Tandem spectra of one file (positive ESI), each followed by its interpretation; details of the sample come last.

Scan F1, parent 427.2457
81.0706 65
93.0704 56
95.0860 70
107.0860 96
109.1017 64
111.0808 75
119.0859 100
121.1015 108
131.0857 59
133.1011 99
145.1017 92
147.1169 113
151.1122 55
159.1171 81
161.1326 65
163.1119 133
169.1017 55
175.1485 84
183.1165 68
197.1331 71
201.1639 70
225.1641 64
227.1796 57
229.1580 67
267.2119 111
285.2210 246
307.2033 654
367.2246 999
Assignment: Ion C24H36NaO5+, likely [M+Na]+ of C24H36O5; structure open. Observed at 7.6 min.

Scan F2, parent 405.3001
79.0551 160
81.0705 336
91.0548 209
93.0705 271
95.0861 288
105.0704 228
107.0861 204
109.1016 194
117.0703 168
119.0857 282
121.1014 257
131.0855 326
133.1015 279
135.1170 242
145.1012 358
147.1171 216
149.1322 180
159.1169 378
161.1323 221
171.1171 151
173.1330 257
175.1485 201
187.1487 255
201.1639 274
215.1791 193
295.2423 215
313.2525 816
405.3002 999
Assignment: The ion is C25H41O4+. Class: Glycerolipids. (p = 1.00). Observed at 7.9 min.
Fragment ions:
79.0551 = C6H7+
81.0705 = C6H9+
91.0548 = C7H7+
93.0705 = C7H9+
95.0861 = C7H11+
105.0704 = C8H9+
107.0861 = C8H11+
109.1016 = C8H13+
117.0703 = C9H9+
119.0857 = C9H11+
121.1014 = C9H13+
131.0855 = C10H11+
133.1015 = C10H13+
135.1170 = C10H15+
145.1012 = C11H13+
147.1171 = C11H15+
149.1322 = C11H17+
159.1169 = C12H15+
161.1323 = C12H17+
171.1171 = C13H15+
173.1330 = C13H17+
175.1485 = C13H19+
187.1487 = C14H19+
201.1639 = C15H21+
295.2423 = C22H31+ loss of C3H10O4
405.3002 = C25H41O4+ precursor

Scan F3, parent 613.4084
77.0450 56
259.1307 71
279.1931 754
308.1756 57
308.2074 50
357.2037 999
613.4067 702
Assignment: Best ion formula, uncertain: C35H58NaO7+. Observed at 8.4 min.

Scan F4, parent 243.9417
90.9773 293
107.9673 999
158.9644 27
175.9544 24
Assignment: Reads as inorganic or metal-containing ion. (p = 0.80). Observed at 14.1 min.

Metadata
Organism: Stachytarpheta cayennensis
Instrument: Q Exactive
Sample: latitude and longitude as deposited: 21.64 N, 158.07 W; material: plant; extract: methanol-water (4:1); method: C18 reverse phase, positive mode, Q Exactive
Dataset: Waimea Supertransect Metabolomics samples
